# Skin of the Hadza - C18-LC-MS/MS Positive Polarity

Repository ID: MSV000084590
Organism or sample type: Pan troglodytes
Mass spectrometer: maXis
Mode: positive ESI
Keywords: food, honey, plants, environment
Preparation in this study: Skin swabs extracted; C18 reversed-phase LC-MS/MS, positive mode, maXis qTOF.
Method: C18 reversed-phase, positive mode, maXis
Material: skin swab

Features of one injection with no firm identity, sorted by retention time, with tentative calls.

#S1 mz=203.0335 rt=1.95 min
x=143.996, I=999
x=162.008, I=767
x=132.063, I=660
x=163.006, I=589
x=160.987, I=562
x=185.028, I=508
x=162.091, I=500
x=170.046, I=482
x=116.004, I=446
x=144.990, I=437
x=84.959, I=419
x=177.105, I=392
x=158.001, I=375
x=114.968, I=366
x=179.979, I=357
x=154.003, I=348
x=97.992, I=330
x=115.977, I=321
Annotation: Best ion formula, uncertain: C6H8ClN4O2+.

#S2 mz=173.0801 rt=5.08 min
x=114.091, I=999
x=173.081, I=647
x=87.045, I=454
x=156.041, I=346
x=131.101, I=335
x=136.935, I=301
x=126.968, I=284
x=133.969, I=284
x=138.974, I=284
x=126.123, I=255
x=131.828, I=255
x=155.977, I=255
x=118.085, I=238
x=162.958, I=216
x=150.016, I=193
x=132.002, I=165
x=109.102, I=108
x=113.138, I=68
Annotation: Low-mass fragments fit 87.045 C4H7O2+.

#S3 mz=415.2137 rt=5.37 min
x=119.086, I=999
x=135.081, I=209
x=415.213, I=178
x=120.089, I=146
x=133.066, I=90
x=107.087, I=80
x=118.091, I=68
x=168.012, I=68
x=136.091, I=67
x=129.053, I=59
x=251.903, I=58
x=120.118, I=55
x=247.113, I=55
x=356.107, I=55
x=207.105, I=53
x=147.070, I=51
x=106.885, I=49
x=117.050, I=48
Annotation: C24H31O6+; most likely C24H30O6 as [M+H]+. No structure assigned.
Peak formulas, by exact mass: 415.213 precursor; 135.081 C9H11O+; 133.066 C9H9O+; 119.086 C9H11+; 107.087 C8H11+

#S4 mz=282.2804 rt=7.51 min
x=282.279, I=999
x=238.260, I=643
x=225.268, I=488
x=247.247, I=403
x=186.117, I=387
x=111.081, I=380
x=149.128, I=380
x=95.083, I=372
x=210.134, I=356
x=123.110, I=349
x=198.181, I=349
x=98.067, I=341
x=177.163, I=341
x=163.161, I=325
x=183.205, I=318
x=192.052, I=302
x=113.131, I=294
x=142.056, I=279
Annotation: Best ion formula, uncertain: C18H36NO+. Some main peaks are unassigned, so the spectrum may be mixed.

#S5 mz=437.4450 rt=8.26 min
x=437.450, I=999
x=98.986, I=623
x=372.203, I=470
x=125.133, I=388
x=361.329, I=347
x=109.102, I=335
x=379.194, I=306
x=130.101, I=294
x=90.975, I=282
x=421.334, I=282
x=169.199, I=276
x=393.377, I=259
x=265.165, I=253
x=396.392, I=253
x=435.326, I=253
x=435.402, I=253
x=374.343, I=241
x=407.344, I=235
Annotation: Low-mass fragments fit 125.133 C9H17+, 109.102 C8H13+.

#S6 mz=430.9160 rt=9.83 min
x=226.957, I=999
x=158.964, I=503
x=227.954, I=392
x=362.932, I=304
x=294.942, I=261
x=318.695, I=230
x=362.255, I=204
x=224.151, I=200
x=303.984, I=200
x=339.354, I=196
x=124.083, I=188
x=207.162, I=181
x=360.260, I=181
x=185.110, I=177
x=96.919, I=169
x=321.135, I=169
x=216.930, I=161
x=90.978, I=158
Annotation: Likely inorganic or metal-containing ion. This scan alone may not settle the call.
